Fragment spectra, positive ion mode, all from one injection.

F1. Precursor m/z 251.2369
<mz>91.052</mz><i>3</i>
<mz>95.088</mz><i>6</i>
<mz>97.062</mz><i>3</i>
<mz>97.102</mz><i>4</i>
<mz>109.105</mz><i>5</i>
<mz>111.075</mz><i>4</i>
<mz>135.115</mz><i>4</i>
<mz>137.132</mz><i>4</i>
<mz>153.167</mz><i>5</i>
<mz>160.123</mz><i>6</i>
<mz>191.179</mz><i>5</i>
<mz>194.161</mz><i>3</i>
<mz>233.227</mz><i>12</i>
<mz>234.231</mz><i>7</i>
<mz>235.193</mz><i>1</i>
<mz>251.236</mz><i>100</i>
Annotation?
The ion is C17H31O+. RT = 7.5 min

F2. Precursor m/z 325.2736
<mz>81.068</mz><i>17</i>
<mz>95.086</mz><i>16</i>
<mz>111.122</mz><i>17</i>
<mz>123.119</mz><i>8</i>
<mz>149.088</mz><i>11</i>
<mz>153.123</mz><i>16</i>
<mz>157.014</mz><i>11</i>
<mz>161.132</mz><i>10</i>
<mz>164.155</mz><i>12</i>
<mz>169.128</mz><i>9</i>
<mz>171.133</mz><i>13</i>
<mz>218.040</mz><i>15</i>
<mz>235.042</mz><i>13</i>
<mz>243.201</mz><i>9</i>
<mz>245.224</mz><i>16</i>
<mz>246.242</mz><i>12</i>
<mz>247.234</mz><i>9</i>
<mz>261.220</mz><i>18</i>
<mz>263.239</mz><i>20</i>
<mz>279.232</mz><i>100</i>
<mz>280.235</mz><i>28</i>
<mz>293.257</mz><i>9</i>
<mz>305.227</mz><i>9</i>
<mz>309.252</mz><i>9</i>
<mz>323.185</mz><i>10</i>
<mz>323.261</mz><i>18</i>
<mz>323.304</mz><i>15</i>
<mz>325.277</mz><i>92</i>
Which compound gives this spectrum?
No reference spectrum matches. Tentative formulas, best first: C20H37O3+, score 0.28. Precursor loses C2H6O to 279.232. Low-mass fragments fit 95.086 C7H11+. RT = 7.5 min

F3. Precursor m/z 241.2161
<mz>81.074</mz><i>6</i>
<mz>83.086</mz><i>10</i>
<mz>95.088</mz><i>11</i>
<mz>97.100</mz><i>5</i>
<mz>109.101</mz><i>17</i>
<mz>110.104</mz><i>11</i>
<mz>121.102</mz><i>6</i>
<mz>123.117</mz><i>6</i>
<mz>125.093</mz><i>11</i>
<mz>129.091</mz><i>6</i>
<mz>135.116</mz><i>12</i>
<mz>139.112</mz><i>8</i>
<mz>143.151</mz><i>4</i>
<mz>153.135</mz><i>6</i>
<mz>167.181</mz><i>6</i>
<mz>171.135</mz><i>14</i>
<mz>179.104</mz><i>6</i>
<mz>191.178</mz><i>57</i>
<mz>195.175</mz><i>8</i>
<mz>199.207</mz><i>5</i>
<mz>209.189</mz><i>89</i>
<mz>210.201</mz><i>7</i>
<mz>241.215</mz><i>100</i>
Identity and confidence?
Likely formula C15H28O2 ([M+H]+, ion C15H29O2+). Class: Fatty Acyls. RT = 7.6 min.
Peak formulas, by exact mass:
  241.215: C15H29O2+ precursor
  209.189: C14H25O+ loss of CH4O
  195.175: C13H23O+ loss of C2H6O
  191.178: C14H23+ loss of CH6O2
  139.112: C9H15O+
  129.091: C7H13O2+
  123.117: C9H15+
  109.101: C8H13+
  97.100: C7H13+
  83.086: C6H11+

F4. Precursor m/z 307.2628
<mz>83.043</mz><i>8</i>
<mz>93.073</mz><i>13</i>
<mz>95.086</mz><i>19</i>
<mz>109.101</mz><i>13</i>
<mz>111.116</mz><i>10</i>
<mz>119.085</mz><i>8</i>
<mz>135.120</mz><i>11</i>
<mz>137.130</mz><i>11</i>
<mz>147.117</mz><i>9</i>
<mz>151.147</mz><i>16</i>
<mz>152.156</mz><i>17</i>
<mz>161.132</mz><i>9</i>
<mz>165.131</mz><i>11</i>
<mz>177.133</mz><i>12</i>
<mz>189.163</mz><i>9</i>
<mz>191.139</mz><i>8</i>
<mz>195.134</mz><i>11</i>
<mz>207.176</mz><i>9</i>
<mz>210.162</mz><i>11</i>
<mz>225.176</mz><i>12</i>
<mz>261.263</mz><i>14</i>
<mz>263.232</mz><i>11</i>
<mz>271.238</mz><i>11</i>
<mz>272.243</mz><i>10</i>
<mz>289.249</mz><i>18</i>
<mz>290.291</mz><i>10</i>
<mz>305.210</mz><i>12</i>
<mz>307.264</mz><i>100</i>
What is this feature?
The ion is C20H35O2+. RT = 7.6 min

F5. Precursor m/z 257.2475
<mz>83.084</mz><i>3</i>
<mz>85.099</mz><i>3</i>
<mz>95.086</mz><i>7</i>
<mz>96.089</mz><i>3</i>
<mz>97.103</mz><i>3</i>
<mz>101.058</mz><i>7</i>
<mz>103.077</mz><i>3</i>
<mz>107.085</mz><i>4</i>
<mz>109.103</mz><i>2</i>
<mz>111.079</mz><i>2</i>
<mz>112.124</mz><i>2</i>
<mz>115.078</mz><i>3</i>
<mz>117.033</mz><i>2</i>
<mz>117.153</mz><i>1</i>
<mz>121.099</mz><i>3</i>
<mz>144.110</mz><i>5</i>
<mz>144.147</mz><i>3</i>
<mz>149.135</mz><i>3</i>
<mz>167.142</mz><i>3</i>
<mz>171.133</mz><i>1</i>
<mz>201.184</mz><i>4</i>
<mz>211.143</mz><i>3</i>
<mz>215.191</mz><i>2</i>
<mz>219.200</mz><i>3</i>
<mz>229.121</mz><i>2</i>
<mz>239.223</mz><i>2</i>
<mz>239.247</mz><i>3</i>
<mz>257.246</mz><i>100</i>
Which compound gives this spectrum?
Likely formula C16H32O2 ([M+H]+, ion C16H33O2+). RT = 7.6 min

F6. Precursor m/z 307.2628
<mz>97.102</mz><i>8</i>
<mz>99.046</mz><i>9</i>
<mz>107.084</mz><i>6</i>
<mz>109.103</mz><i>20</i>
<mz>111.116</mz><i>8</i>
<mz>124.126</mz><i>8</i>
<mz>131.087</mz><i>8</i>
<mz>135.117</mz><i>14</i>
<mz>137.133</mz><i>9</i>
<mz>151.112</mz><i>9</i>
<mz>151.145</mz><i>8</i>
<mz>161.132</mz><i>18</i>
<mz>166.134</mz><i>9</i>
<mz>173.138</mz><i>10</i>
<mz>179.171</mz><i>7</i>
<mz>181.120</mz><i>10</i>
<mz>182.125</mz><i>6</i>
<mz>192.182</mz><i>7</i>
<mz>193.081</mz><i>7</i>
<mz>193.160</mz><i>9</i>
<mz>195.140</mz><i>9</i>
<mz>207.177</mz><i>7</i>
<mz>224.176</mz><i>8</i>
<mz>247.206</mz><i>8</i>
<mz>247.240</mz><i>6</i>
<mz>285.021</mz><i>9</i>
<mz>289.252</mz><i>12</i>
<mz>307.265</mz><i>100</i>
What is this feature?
The ion is C20H35O2+. RT = 7.6 min

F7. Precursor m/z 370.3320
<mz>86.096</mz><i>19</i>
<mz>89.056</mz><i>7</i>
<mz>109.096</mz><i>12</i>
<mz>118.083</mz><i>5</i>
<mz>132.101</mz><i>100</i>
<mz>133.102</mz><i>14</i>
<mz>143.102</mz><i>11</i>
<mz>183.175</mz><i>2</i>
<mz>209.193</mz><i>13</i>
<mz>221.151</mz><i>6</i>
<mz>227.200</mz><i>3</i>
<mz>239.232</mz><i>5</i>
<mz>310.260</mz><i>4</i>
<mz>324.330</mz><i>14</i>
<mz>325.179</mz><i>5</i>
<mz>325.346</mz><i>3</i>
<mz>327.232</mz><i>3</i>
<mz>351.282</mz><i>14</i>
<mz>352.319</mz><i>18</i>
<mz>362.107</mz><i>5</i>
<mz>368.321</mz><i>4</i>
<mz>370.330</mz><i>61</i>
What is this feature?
The ion is C22H44NO3+. This scan alone may not settle the call. RT = 7.6 min.
Peak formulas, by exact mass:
  370.330: C22H44NO3+ precursor
  352.319: C22H42NO2+ loss of H2O
  132.101: C6H14NO2+
  86.096: C5H12N+

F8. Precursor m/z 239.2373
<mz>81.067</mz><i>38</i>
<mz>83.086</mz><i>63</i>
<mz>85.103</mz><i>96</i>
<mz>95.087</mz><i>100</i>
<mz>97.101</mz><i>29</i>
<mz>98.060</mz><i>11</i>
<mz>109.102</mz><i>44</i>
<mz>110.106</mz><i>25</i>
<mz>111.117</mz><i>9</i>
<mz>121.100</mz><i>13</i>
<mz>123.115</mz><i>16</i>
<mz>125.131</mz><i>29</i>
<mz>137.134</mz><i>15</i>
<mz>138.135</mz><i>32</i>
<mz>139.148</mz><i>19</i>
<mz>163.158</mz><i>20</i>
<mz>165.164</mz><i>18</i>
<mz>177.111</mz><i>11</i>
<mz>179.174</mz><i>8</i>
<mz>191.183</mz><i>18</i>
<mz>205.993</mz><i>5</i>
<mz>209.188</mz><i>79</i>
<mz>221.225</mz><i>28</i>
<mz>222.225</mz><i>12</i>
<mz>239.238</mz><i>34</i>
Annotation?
The ion is C16H31O+. This scan alone may not settle the call. RT = 7.6 min

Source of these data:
Organism or sample type: Homo sapiens
Mass spectrometer: maXis
Preparation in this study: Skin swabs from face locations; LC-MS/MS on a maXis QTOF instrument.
Time: day 14, 0 hours after use
Treatment: Colgate facial cleanser
Material: facial skin swab
Data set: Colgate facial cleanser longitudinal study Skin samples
